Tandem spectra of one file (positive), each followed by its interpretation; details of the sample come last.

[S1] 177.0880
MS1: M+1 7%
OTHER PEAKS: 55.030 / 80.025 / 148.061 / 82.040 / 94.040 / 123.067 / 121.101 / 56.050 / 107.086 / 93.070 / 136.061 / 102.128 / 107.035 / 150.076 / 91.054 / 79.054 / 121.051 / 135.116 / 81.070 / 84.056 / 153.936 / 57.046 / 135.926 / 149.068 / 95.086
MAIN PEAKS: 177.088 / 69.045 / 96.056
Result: Ion C7H9N6+, likely [M+H]+ of C7H8N6; structure open. (p = 0.79). tR 435 s. Energy setting: 40.

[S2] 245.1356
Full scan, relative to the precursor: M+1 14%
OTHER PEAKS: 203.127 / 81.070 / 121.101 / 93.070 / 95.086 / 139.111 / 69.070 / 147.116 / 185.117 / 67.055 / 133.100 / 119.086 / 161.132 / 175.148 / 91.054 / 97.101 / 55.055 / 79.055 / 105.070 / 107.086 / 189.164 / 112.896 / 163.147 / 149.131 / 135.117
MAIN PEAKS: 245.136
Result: By mass alone: 121.101 C9H13+, 119.086 C9H11+, 95.086 C7H11+, 93.070 C7H9+, 91.054 C7H7+, 81.070 C6H9+, 69.070 C5H9+, 67.055 C5H7+. Possible markers: 91.054 (benzyl or tropylium). tR 436 s. Energy setting: 40.

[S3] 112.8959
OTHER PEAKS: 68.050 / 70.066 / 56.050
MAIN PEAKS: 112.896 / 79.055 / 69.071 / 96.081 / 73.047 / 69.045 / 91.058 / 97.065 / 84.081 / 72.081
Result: Not annotated. tR 436 s. Energy setting: 40.

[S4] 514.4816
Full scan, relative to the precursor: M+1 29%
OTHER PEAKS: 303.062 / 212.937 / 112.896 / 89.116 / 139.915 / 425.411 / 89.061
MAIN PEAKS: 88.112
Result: Tentative composition C31H64NO4+. This scan alone may not settle the call. (p = 0.80). tR 436 s. Energy setting: 40.

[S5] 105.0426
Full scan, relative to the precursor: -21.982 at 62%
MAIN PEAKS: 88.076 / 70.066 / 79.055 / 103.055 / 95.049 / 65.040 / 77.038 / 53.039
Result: By mass alone: 53.039 C4H5+. tR 436 s. Energy setting: 40.

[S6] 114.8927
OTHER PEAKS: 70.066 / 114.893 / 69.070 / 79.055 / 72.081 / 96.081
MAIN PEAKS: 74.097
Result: Unknown. tR 436 s. Energy setting: 40.

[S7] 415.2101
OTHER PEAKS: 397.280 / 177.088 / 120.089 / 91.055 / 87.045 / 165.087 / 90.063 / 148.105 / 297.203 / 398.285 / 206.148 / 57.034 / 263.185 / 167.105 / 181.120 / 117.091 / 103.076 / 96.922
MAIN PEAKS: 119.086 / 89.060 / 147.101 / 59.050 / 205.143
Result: Ion formula C24H31O6+; adduct and structure open. This scan alone may not settle the call. (p = 0.93) The spectrum may be mixed. tR 436 s. Energy setting: 40.

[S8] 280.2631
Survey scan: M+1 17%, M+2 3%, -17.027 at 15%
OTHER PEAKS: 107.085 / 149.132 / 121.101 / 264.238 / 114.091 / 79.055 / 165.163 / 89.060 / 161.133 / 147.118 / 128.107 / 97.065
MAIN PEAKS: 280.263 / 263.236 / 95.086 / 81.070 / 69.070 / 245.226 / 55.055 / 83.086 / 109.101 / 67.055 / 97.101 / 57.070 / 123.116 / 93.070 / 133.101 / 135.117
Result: Tentatively the lipid FA 18:2 amide (C18H33NO, [M+H]+). (p = 0.66). tR 436 s. Energy setting: 40.

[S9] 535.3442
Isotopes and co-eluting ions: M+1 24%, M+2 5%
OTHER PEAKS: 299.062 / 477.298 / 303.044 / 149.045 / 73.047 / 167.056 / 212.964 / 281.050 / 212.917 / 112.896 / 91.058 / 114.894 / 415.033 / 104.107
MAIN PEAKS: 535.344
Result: By mass alone: 149.045 C5H9O5+, 104.107 C5H14NO+. tR 436 s. Energy setting: 40.

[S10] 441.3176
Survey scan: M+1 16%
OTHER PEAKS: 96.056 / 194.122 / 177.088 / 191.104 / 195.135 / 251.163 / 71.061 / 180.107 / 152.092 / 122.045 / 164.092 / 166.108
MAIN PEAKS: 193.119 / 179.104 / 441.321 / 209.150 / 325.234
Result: Candidate ion formulas, none certain: C21H41N6O4+ (78% of fragment height). By mass alone: 96.056 C4H6N3+. tR 436 s. Energy setting: 40.

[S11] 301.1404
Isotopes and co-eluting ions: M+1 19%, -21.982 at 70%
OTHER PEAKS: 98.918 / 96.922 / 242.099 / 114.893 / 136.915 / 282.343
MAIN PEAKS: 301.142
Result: Ion formula C16H22NaO4+; adduct and structure open. This ion alone may not settle the call. tR 436 s. Energy setting: 40.

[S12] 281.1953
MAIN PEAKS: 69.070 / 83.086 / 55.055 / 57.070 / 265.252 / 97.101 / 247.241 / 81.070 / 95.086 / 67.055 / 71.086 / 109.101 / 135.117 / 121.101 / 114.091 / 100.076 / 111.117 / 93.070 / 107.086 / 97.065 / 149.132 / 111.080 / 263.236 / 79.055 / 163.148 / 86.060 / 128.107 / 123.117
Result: Tentative composition C13H29O6+. (p = 0.65) The spectrum may be mixed. tR 436 s. Energy setting: 40.

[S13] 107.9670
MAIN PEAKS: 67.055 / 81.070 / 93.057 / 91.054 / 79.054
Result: Not annotated. tR 437 s. Energy setting: 40.

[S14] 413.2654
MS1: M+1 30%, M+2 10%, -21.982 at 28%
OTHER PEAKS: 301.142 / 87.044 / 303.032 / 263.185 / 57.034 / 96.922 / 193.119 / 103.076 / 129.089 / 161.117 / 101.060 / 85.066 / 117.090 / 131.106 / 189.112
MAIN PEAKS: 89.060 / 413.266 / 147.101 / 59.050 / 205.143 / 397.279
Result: By mass alone: 89.060 C4H9O2+, 87.044 C4H7O2+, 59.050 C3H7O+. Possible markers: 89.060 (polyethylene glycol unit). tR 437 s. Energy setting: 40.

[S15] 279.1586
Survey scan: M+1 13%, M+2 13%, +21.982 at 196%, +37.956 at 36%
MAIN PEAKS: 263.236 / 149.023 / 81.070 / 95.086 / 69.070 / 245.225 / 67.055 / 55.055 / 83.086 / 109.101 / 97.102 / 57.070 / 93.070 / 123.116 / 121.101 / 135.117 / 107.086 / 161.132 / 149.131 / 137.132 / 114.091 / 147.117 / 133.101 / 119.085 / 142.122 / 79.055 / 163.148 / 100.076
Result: Ion C16H23O4+, likely [M+H]+ of C16H22O4; structure open. Class: Benzene and substituted derivatives. (p = 0.98). tR 437 s. Energy setting: 40.
Chance of each structure for C16H22O4 [M+H]+: Dibutyl phthalate, CCCCOC(=O)c1ccccc1C(=O)OCCCC, p=30%; Diisobutyl phthalate, CC(C)COC(=O)c1ccccc1C(=O)OCC(C)C, p=11%; something else, p=59%

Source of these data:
Species: Homo sapiens
Instrument: Thermo Q Exactive HF-X Orbitrap
Study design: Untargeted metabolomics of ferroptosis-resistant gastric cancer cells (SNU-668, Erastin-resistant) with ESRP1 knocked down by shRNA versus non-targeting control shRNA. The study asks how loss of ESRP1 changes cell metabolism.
This injection: genotype: ESRP1 knockdown (shRNA); method: positive ion mode; material: gastric cancer cells; strain: SNU-668 Erastin-resistant; chromatography: Reversed phase; ACQUITY UPLC HSS T3 (100 x 2.1 mm, 1.8 µm)
Study: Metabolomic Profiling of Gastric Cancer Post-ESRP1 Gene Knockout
